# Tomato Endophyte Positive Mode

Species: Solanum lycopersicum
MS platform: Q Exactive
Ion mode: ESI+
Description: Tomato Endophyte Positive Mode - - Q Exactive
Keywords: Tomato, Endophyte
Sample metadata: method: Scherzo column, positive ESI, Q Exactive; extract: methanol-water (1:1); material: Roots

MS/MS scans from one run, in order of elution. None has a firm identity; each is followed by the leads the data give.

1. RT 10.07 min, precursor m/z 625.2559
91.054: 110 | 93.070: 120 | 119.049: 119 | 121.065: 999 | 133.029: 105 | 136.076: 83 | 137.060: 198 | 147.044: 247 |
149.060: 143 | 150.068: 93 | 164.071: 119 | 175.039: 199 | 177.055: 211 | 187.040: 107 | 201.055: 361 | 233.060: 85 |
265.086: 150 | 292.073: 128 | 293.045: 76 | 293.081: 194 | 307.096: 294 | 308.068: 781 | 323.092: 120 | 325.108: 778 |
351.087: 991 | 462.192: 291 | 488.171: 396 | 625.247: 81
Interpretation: [M+H]+ of C36H36N2O8; probably Grossamide or its isomer, COc1cc(C2Oc3c(OC)cc(C=CC(=O)NCCc4ccc(O)cc4)cc3C2C(=O)NCCc2ccc(O)cc2)ccc1O or a near isomer. Class: 2-arylbenzofuran flavonoids.
Assigned peaks: 91.054: C7H7+ | 93.070: C7H9+ | 119.049: C8H7O+ | 121.065: C8H9O+ | 133.029: C8H5O2+ | 136.076: C8H10NO+ | 137.060: C8H9O2+ | 147.044: C9H7O2+ | 149.060: C9H9O2+ | 164.071: C9H10NO2+ | 175.039: C10H7O3+ | 177.055: C10H9O3+ | 187.040: C11H7O3+ | 201.055: C12H9O3+ | 233.060: C16H9O2+ | 265.086: C17H13O3+ | 292.073: C18H12O4+• | 293.045: C17H9O5+ | 293.081: C18H13O4+ | 307.096: C19H15O4+ | 308.068: C18H12O5+• | 323.092: C19H15O5+ | 325.108: C19H17O5+ | 351.087: C20H15O6+ | 462.192: C27H28NO6+ | 488.171: C28H26NO7+
Chance of each structure for C36H36N2O8 [M+H]+: 35% Grossamide or its isomer, COc1cc(C2Oc3c(OC)cc(C=CC(=O)NCCc4ccc(O)cc4)cc3C2C(=O)NCCc2ccc(O)cc2)ccc1O | 5% COc1cc(C=C(C(=O)NCCc2ccc(O)cc2)C(=Cc2ccc(O)c(OC)c2)C(=O)NCCc2ccc(O)cc2)ccc1O | 3% COc1cc(O)cc(C2Oc3c(OC)cc(C=CC(=O)NCCc4ccc(O)cc4)cc3C2C(=O)NCCc2ccc(O)cc2)c1 | 57% something else

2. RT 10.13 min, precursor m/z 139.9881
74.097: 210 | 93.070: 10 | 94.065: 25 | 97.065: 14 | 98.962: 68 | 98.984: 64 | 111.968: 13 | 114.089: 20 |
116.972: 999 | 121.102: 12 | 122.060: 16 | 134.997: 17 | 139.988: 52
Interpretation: Reads as inorganic or metal-containing ion.

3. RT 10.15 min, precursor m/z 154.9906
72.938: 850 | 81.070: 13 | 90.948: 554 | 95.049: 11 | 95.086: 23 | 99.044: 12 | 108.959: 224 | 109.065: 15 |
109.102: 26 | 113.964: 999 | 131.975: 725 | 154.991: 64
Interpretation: Reads as inorganic or metal-containing ion.

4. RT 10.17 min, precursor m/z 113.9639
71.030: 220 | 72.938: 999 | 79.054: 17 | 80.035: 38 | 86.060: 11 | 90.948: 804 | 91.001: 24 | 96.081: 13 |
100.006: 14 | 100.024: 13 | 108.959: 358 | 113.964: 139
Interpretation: Reads as iron adduct ion (FeC2H4NO+).

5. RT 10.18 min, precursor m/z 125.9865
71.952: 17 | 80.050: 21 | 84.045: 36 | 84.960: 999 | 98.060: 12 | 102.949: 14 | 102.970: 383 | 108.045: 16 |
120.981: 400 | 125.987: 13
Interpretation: Reads as calcium adduct ion (CaC3H4NO2+).

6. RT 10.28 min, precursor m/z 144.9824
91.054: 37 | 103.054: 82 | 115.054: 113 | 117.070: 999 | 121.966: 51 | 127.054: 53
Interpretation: Reads as inorganic or metal-containing ion. A better scan would help confirm this.

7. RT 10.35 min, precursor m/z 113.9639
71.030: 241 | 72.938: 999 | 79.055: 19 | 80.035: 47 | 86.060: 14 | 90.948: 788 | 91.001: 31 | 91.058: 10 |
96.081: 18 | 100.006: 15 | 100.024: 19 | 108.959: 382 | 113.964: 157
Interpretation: Reads as iron adduct ion (FeC2H4NO+).

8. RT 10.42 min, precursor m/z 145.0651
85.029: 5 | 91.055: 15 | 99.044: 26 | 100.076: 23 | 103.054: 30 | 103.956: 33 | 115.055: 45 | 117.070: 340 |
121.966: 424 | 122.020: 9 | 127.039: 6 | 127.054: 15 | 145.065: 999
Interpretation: Ion formula C10H9O+; adduct and structure open.
